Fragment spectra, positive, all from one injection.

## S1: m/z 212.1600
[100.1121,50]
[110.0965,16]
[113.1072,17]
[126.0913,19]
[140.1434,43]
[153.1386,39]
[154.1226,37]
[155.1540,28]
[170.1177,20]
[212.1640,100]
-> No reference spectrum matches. No formula scored well. Retention 5265 s.

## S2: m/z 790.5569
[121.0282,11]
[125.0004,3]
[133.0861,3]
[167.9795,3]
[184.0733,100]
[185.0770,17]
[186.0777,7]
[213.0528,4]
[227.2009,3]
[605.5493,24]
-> Likely formula C42H80NO10P ([M+H]+, ion C42H81NO10P+). Class: Glycerophospholipids. Retention 5272 s.
Peak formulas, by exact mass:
  605.5493: C39H73O4+ (loss of C3H8NO6P)
  184.0733: C5H15NO4P+
  121.0282: C7H5O2+

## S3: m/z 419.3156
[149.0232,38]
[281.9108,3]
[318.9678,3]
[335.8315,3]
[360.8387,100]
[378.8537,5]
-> Likely formula C26H42O4 ([M+H]+, ion C26H43O4+). Some main peaks are unassigned, so the spectrum may be mixed. Retention 5285 s.

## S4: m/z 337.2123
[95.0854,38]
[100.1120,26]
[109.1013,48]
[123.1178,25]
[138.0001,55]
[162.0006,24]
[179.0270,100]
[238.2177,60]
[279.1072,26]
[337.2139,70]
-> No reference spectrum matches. No formula scored well. Fragments with one fitting formula: 123.1178 C9H15+, 109.1013 C8H13+, 100.1120 C6H14N+, 95.0854 C7H11+. Retention 5286 s.

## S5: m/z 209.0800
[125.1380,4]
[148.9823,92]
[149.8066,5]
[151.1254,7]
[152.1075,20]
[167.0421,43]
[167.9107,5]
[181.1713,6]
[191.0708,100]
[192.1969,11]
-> Likely formula C11H12O4 ([M+H]+, ion C11H13O4+). Some main peaks are unassigned, so the spectrum may be mixed. Retention 5291 s.

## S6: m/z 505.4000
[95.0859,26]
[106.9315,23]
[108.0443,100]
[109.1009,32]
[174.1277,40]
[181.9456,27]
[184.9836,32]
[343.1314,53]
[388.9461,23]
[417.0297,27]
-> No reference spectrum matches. No formula scored well. Fragments with one fitting formula: 174.1277 C12H16N+, 109.1009 C8H13+, 95.0859 C7H11+. Retention 5295 s.

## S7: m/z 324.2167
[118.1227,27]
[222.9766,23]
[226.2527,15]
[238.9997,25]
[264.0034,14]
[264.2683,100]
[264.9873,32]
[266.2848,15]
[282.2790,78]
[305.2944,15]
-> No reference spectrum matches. No formula scored well. Fragments with one fitting formula: 118.1227 C6H16NO+. Retention 5296 s.

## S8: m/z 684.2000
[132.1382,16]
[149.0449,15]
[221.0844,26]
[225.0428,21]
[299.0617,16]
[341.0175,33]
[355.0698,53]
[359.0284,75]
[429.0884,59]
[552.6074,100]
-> Reads as siloxane background ion. Retention 5297 s.

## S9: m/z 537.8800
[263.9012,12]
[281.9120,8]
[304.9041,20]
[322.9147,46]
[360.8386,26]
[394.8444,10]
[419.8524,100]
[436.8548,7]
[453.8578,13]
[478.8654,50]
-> Reads as inorganic or metal-containing ion. Retention 5302 s.

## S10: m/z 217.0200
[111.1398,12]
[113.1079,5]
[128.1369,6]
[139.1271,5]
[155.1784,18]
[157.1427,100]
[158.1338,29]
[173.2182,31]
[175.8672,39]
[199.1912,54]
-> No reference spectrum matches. No formula scored well. Retention 5305 s.

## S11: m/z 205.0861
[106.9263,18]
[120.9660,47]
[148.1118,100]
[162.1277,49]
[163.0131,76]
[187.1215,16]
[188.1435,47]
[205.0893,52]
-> Best ion formula, uncertain: C12H13O3+. This scan alone may not settle the call. Retention 5306 s.

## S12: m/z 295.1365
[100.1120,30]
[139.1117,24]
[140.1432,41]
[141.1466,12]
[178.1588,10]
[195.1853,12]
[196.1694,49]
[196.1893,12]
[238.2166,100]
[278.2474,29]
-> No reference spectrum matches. No formula scored well. Fragments with one fitting formula: 100.1120 C6H14N+. Retention 5308 s.

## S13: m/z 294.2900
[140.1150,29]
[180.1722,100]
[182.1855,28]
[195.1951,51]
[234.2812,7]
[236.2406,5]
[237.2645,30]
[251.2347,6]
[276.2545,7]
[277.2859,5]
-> Ion formula C18H36N3+; adduct and structure open. This scan alone may not settle the call. Some main peaks are unassigned, so the spectrum may be mixed. Retention 5312 s.

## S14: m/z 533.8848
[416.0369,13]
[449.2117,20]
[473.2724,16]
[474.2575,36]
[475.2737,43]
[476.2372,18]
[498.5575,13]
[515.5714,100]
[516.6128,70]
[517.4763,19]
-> Reads as inorganic or metal-containing ion. This scan alone may not settle the call. Retention 5315 s.

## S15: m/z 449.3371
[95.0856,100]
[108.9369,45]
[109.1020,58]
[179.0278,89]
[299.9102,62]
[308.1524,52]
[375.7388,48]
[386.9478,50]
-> Best ion formula, uncertain: C26H45N2O4+. Retention 5315 s.

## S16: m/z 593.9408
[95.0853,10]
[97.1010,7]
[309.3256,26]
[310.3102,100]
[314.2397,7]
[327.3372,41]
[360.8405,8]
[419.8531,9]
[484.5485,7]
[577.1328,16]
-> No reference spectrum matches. No formula scored well. Fragments with one fitting formula: 97.1010 C7H13+, 95.0853 C7H11+. Retention 5319 s.

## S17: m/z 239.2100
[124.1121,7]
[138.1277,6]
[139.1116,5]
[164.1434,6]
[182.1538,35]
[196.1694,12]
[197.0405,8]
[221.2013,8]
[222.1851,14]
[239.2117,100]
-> Likely formula C14H26N2O ([M+H]+, ion C14H27N2O+). Retention 5321 s.
Peak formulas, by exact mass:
  239.2117: precursor
  222.1851: C14H24NO+ (loss of NH3)
  221.2013: C14H25N2+ (loss of H2O)
  196.1694: C12H22NO+ (loss of C2H5N)
  182.1538: C11H20NO+ (loss of C3H7N)
  164.1434: C11H18N+ (loss of C3H9NO)
  139.1116: C9H15O+ (loss of C5H12N2)
  138.1277: C9H16N+ (loss of C5H11NO)
  124.1121: C8H14N+ (loss of C6H13NO)

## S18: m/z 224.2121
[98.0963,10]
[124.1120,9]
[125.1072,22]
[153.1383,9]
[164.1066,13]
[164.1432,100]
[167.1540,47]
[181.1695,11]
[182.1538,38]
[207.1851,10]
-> Likely formula C13H25N3 ([M+H]+, ion C13H26N3+). Retention 5323 s.
Structure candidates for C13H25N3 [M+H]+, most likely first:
  CC(C)C1N2CC3(C)CN1CC(C)(C2)C3N (0.11)
  none of these (0.89)
Peak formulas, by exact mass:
  207.1851: C13H23N2+ (loss of NH3)
  181.1695: C11H21N2+ (loss of C2H5N)
  167.1540: C10H19N2+ (loss of C3H7N)
  164.1432: C11H18N+ (loss of C2H8N2)
  153.1383: C9H17N2+ (loss of C4H9N)
  125.1072: C7H13N2+ (loss of C6H13N)
  124.1120: C8H14N+ (loss of C5H12N2)
  98.0963: C6H12N+ (loss of C7H14N2)

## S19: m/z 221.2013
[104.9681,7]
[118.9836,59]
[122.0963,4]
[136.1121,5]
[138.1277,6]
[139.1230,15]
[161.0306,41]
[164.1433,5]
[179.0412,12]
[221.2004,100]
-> Best ion formula, uncertain: C14H25N2+. Another ion of the same compound would help confirm this. Retention 5325 s.

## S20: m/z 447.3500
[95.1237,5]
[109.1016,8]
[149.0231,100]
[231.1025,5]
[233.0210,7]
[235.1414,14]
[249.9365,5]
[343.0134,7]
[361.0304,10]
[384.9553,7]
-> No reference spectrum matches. Candidate ion formulas, none certain: C25H51O4S+ 0.12. Fragments with one fitting formula: 109.1016 C8H13+. Retention 5327 s.

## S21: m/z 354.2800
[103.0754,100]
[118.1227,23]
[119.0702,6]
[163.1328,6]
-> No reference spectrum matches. No formula scored well. Fragments with one fitting formula: 163.1328 C8H19O3+, 119.0702 C5H11O3+, 118.1227 C6H16NO+. Retention 5329 s.

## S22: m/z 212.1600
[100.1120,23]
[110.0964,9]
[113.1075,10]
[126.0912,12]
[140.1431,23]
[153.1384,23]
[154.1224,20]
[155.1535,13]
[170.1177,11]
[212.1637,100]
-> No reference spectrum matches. No formula scored well. Retention 5331 s.

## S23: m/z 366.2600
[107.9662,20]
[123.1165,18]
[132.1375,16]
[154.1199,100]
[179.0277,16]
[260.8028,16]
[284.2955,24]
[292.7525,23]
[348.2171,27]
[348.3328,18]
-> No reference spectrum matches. No formula scored well. Fragments with one fitting formula: 132.1375 C7H18NO+, 123.1165 C9H15+. Retention 5332 s.

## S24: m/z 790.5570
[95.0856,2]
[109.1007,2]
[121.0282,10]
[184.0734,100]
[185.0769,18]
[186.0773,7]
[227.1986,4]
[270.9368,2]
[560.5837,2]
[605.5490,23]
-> Likely formula C42H80NO10P ([M+H]+, ion C42H81NO10P+). Class: Glycerophospholipids. Retention 5337 s.
Peak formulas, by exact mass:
  605.5490: C39H73O4+ (loss of C3H8NO6P)
  184.0734: C5H15NO4P+
  121.0282: C7H5O2+

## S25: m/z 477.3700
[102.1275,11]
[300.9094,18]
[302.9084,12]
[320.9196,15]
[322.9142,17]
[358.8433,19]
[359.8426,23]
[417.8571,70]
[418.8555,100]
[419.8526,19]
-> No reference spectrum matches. No formula scored well. Fragments with one fitting formula: 102.1275 C6H16N+. Retention 5339 s.

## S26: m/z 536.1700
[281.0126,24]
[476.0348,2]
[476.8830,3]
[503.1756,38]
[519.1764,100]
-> Reads as siloxane background ion. This scan alone may not settle the call. Retention 5344 s.

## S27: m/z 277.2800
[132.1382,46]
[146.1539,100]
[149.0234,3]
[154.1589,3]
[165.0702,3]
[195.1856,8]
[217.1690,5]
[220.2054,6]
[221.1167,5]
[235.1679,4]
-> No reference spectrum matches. No formula scored well. Retention 5347 s.

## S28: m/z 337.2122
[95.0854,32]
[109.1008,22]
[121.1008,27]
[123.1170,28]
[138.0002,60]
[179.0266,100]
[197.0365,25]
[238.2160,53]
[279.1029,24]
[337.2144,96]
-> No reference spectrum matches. No formula scored well. Fragments with one fitting formula: 123.1170 C9H15+, 121.1008 C9H13+, 109.1008 C8H13+, 95.0854 C7H11+. Retention 5350 s.

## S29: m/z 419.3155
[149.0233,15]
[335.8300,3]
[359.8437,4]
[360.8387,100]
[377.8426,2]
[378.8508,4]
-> Likely formula C26H42O4 ([M+H]+, ion C26H43O4+). Some main peaks are unassigned, so the spectrum may be mixed. Retention 5351 s.

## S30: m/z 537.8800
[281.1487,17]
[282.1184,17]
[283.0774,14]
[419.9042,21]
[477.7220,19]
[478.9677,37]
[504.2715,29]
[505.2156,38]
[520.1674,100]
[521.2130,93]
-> Reads as inorganic or metal-containing ion. This scan alone may not settle the call. Retention 5368 s.

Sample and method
Sample origin: Homo sapiens
Mass spectrometer: LTQ Orbitrap Velos
Study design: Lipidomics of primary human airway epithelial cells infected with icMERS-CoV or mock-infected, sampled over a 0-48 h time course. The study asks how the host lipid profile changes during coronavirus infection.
Time: 0 h
Material: primary human airway epithelial cells
Method: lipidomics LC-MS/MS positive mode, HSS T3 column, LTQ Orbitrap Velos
Treatment: icMERS-CoV infection
Title: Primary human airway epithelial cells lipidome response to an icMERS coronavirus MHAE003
